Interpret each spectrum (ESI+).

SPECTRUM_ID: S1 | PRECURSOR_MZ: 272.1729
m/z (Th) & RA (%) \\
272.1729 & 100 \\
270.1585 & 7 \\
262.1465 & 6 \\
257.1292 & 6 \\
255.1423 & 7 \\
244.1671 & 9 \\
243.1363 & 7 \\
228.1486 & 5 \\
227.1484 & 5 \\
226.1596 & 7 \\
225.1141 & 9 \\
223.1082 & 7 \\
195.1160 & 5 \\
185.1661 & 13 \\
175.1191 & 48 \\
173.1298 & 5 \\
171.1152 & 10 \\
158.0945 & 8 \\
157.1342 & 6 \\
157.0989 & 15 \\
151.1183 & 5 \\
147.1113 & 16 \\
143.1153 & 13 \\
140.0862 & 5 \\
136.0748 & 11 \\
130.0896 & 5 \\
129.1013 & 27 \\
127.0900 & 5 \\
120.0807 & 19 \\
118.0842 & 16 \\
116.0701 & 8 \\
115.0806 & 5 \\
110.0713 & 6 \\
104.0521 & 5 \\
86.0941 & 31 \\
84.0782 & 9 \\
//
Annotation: Ion formula probably C11H22N5O3+. Elutes at 1.9 min.
Peak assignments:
  m/z 110.0713 C5H8N3+ (C6H14N2O3 lost)
  m/z 116.0701 C5H10NO2+ (C6H12N4O lost)
  m/z 120.0807 C8H10N+ (C3H12N4O3 lost)
  m/z 129.1013 C6H13N2O+ (C5H9N3O2 lost)
  m/z 136.0748 C8H10NO+ (C3H12N4O2 lost)
  m/z 151.1183 C4H15N4O2+ (C7H7NO lost)
  m/z 157.1342 C8H17N2O+ (C3H5N3O2 lost)
  m/z 175.1191 C6H15N4O2+ (C5H7NO lost)
  m/z 185.1661 C10H21N2O+ (CHN3O2 lost)
  m/z 272.1729 precursor

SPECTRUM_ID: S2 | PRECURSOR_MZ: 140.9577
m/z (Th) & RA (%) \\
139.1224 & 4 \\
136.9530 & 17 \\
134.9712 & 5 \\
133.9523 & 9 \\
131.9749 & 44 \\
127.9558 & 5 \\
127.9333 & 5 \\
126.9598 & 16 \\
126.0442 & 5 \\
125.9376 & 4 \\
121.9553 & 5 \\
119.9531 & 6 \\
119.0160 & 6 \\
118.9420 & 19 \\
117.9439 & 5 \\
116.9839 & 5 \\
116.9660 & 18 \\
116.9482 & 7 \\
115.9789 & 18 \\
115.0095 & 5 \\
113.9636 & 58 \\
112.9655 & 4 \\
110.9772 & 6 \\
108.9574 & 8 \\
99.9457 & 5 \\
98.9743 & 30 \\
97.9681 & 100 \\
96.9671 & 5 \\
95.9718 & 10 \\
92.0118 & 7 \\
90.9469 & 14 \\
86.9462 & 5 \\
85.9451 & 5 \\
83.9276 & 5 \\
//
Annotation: Reads as inorganic or metal-containing ion. This scan alone may not settle the call. Elutes at 15.0 min.

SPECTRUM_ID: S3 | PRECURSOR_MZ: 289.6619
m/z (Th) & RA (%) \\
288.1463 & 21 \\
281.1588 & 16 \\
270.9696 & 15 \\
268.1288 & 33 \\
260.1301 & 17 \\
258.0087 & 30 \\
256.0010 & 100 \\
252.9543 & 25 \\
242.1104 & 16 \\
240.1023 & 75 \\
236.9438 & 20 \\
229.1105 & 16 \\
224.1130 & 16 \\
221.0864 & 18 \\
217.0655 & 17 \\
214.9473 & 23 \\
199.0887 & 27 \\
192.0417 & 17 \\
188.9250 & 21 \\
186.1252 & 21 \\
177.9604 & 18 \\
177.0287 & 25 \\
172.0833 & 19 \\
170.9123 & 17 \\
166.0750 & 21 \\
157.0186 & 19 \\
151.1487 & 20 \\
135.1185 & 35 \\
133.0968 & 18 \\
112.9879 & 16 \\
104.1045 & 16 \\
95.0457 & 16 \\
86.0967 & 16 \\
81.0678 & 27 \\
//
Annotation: Fragments with one fitting formula: 86.0967 C5H12N+. Often a marker: 86.0967 (leucine or isoleucine immonium); isomers are possible. Elutes at 7.8 min.

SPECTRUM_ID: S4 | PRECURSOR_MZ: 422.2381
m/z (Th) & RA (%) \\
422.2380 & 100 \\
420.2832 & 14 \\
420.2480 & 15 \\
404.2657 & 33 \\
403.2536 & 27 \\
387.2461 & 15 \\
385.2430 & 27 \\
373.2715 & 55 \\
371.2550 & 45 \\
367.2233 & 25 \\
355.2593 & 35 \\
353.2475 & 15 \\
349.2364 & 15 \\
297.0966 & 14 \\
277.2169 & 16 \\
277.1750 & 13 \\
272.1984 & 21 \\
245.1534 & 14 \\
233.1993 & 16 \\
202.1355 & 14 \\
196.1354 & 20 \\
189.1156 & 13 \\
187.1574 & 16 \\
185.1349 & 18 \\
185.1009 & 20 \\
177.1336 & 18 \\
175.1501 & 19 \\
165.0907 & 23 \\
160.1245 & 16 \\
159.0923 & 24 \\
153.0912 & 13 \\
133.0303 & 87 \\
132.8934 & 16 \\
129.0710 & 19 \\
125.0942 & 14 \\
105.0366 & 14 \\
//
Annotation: Fragments with one fitting formula: 129.0710 C10H9+. Elutes at 5.1 min.

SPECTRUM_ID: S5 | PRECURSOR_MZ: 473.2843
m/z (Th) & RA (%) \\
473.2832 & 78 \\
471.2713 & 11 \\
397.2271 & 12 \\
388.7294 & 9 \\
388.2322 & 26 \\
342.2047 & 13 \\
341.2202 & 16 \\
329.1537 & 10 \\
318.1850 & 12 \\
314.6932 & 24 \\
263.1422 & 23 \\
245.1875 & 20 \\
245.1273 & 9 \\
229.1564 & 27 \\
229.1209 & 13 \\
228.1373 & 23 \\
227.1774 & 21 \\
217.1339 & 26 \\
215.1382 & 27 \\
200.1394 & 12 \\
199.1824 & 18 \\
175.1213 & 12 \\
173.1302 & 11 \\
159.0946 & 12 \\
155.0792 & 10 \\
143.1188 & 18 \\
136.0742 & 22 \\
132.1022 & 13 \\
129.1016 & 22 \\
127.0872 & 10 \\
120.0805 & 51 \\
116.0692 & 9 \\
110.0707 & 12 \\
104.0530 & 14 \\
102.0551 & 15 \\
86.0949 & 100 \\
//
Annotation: Fragments with one fitting formula: 143.1188 C7H15N2O+, 127.0872 C6H11N2O+, 120.0805 C8H10N+, 110.0707 C5H8N3+, 102.0551 C4H8NO2+. Often a marker: 120.0805 (phenylalanine immonium); isomers are possible. Elutes at 3.3 min.

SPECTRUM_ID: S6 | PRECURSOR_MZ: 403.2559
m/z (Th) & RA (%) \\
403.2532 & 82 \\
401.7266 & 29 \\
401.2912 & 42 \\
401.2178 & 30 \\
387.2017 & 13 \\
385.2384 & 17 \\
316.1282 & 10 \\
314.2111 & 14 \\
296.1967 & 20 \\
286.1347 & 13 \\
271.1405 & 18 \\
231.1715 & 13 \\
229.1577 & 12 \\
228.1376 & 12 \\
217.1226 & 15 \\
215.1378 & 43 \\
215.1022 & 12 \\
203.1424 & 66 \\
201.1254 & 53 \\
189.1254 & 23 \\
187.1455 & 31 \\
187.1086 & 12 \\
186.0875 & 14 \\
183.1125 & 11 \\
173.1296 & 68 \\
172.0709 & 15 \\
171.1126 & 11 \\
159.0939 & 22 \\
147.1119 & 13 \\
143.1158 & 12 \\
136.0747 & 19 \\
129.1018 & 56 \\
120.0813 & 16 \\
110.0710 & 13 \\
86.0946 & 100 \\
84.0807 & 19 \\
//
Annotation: C18H35N4O6+; most likely C18H34N4O6 as [M+H]+. No structure assigned. This scan alone may not settle the call. Elutes at 2.2 min.
Peak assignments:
  m/z 84.0807 C5H10N+
  m/z 110.0710 C5H8N3+
  m/z 120.0813 C8H10N+
  m/z 129.1018 C6H13N2O+
  m/z 136.0747 C8H10NO+
  m/z 147.1119 C6H15N2O2+
  m/z 171.1126 C8H15N2O2+
  m/z 172.0709 C6H10N3O3+
  m/z 173.1296 C8H17N2O2+
  m/z 183.1125 C9H15N2O2+
  m/z 186.0875 C7H12N3O3+
  m/z 187.1086 C8H15N2O3+
  m/z 189.1254 C11H15N3+•
  m/z 201.1254 C12H15N3+•
  m/z 203.1424 C14H19O+
  m/z 215.1022 C9H15N2O4+ (C9H20N2O2 lost)
  m/z 215.1378 C10H19N2O3+ (C8H16N2O3 lost)
  m/z 217.1226 C14H17O2+ (C4H18N4O4 lost)
  m/z 228.1376 C15H18NO+ (C3H17N3O5 lost)
  m/z 229.1577 C16H21O+ (C2H14N4O5 lost)
  m/z 231.1715 C11H23N2O3+ (C7H12N2O3 lost)
  m/z 271.1405 C11H19N4O4+ (C7H16O2 lost)
  m/z 296.1967 C15H26N3O3+ (C3H9NO3 lost)
  m/z 314.2111 C18H26N4O+•
  m/z 403.2532 precursor

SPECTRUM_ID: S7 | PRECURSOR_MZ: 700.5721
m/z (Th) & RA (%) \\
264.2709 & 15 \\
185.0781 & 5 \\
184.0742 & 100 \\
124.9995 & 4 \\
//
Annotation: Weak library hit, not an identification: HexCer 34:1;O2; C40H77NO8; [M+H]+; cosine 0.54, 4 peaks. Elutes at 12.7 min.

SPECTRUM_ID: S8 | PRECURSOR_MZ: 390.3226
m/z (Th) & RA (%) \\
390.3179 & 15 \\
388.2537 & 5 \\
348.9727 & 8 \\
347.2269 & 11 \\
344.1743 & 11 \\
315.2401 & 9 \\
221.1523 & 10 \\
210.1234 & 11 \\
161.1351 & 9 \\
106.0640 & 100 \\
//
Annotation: Formula candidates: C21H44NO5+, score 0.33. Elutes at 13.4 min.

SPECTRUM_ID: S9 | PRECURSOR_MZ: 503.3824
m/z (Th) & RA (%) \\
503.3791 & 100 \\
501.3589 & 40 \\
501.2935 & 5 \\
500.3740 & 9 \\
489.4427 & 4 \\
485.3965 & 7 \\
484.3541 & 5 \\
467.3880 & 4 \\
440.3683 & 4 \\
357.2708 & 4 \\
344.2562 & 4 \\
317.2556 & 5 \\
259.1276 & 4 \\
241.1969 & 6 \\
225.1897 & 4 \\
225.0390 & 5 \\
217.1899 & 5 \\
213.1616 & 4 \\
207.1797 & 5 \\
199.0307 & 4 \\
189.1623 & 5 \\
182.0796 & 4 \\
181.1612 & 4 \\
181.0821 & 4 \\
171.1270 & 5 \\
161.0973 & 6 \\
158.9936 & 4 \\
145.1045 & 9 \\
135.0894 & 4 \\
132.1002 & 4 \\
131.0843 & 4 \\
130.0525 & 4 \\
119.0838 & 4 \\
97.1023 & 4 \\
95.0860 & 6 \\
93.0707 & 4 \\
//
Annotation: Fragments with one fitting formula: 97.1023 C7H13+, 95.0860 C7H11+, 93.0707 C7H9+. Elutes at 11.0 min.

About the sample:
Species: Mus musculus
MS platform: maXis
Preparation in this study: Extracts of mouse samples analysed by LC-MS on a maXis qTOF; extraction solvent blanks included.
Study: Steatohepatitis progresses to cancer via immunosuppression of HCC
Keywords: HCC, NAFLD, NASH
